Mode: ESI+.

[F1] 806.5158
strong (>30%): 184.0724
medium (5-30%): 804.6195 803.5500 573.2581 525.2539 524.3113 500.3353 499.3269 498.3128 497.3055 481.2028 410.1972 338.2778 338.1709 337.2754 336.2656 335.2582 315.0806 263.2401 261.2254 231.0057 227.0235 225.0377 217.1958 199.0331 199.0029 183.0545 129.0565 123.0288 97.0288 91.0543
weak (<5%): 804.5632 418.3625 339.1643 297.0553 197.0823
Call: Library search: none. No formula scored well. By mass alone: 97.0288 C5H5O2+, 91.0543 C7H7+. Observed at 14.9 min.

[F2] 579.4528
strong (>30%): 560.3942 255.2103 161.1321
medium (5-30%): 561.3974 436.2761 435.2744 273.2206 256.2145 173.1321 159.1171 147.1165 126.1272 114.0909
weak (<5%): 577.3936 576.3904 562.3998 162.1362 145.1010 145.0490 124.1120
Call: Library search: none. No formula scored well. By mass alone: 173.1321 C13H17+, 161.1321 C12H17+, 159.1171 C12H15+, 147.1165 C11H15+, 126.1272 C8H16N+. Observed at 3.2 min.

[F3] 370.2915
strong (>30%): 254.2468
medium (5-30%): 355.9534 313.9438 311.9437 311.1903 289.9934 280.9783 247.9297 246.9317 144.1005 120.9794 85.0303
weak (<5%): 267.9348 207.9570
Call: Ion formula probably C21H40NO4+. This spectrum alone may not be enough to confirm it. Observed at 5.7 min.
Peaks:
- 254.2468: C16H32NO+ (loss of C5H8O3)
- 144.1005: C7H14NO2+

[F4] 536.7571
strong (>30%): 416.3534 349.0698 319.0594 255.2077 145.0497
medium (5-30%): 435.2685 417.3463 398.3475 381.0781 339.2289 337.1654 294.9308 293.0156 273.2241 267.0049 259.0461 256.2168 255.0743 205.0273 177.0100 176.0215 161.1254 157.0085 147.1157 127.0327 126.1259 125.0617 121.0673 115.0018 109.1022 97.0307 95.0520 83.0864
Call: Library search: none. No formula scored well. By mass alone: 147.1157 C11H15+, 115.0018 C4H3O4+. Observed at 3.2 min.

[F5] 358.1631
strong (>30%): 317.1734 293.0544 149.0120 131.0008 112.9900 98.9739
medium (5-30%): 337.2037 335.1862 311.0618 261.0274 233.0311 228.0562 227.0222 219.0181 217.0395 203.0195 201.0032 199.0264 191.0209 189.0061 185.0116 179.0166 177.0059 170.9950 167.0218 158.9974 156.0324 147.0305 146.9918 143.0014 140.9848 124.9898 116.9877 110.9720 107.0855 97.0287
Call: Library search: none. No formula scored well. By mass alone: 107.0855 C8H11+, 97.0287 C5H5O2+. Observed at 5.9 min.

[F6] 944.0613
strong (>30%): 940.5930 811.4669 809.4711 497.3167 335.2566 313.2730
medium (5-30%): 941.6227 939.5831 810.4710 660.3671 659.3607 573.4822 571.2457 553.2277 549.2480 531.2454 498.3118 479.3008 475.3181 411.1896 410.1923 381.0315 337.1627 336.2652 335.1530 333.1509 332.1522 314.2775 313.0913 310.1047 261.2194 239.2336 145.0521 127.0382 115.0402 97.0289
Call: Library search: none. No formula scored well. By mass alone: 97.0289 C5H5O2+. Observed at 14.1 min.

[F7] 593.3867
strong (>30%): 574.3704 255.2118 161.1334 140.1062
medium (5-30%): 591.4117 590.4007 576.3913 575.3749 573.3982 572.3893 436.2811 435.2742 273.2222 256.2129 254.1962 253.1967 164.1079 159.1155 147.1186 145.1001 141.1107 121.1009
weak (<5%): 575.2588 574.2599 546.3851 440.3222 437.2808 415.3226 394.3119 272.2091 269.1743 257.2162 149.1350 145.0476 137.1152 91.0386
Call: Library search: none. No formula scored well. By mass alone: 145.1001 C11H13+, 121.1009 C9H13+. Observed at 2.8 min.

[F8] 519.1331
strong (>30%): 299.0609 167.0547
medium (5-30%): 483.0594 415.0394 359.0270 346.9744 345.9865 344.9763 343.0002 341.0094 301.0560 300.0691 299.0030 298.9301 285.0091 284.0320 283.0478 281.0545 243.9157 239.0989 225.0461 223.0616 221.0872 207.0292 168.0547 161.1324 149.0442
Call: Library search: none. No formula scored well. By mass alone: 168.0547 C10H6N3+, 161.1324 C12H17+. Observed at 12.2 min.

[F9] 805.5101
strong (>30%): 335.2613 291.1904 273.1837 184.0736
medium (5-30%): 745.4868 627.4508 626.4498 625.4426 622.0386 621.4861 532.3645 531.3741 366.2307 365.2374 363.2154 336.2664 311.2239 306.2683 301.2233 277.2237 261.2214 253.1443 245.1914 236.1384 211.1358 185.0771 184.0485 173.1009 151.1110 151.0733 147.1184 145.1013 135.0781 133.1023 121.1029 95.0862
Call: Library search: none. No formula scored well. By mass alone: 145.1013 C11H13+, 95.0862 C7H11+. Observed at 12.2 min.

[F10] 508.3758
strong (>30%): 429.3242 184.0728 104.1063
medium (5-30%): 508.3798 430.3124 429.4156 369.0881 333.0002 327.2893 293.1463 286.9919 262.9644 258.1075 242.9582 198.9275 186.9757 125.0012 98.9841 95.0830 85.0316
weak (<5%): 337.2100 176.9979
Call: Ion formula probably C26H55NO6P+. Observed at 8.1 min.
Peaks:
- 508.3798: C26H55NO6P+ (precursor)
- 327.2893: C20H39O3+ (loss of C6H16NO3P)
- 184.0728: C5H15NO4P+
- 104.1063: C5H14NO+
- 98.9841: H4O4P+

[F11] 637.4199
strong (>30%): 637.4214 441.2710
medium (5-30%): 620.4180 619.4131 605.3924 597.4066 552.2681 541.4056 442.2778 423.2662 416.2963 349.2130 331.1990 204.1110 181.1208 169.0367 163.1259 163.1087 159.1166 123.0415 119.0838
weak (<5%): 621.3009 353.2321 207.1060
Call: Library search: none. No formula scored well. Precursor loses H2O to 619.4131. By mass alone: 159.1166 C12H15+. Observed at 12.8 min.

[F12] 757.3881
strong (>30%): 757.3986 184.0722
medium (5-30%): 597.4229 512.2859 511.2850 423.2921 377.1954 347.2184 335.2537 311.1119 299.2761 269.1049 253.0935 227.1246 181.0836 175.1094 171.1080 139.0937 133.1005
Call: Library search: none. No formula scored well. By mass alone: 133.1005 C10H13+. Observed at 10.6 min.

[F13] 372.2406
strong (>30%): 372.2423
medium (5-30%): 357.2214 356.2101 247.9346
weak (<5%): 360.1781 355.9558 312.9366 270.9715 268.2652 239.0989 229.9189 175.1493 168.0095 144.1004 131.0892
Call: Composition C25H30N3+; not identified further. Observed at 6.4 min.

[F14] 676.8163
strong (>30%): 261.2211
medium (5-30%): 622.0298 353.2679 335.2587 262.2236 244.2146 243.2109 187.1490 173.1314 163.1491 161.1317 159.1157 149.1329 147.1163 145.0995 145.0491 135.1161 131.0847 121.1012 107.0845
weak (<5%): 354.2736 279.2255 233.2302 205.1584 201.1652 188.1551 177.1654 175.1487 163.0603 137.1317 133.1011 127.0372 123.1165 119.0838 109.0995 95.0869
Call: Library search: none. No formula scored well. By mass alone: 173.1314 C13H17+, 161.1317 C12H17+, 159.1157 C12H15+, 149.1329 C11H17+, 147.1163 C11H15+, 135.1161 C10H15+, 131.0847 C10H11+, 121.1012 C9H13+, 107.0845 C8H11+. Observed at 6.0 min.

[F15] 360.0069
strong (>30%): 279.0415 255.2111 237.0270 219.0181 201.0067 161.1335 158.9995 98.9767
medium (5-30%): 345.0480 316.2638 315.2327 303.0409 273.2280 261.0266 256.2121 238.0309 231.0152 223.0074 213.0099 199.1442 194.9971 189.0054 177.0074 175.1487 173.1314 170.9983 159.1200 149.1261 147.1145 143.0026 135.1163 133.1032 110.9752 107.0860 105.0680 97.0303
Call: Likely metal adduct ion. Observed at 3.2 min.

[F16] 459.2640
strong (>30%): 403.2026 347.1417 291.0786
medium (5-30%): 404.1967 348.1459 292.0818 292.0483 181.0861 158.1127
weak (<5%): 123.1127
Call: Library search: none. Candidate ion formulas, none certain: C20H40N2NaO8+ 0.12. Precursor loses C4H8 to 403.2026. Observed at 12.6 min.

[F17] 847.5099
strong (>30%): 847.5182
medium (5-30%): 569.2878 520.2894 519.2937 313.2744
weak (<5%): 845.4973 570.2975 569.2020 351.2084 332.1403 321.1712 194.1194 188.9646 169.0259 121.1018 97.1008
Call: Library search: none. No formula scored well. By mass alone: 121.1018 C9H13+, 97.1008 C7H13+. Observed at 9.0 min.

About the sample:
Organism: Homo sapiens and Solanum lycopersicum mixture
Acquired on: maXis
Study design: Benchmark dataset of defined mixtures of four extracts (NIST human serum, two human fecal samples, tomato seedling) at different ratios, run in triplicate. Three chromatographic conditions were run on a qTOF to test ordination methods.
Extract: 70/30 methanol/water, SPE Oasis HLB
Material: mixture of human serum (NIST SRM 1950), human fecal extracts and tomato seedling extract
Serum percent: 25
Study: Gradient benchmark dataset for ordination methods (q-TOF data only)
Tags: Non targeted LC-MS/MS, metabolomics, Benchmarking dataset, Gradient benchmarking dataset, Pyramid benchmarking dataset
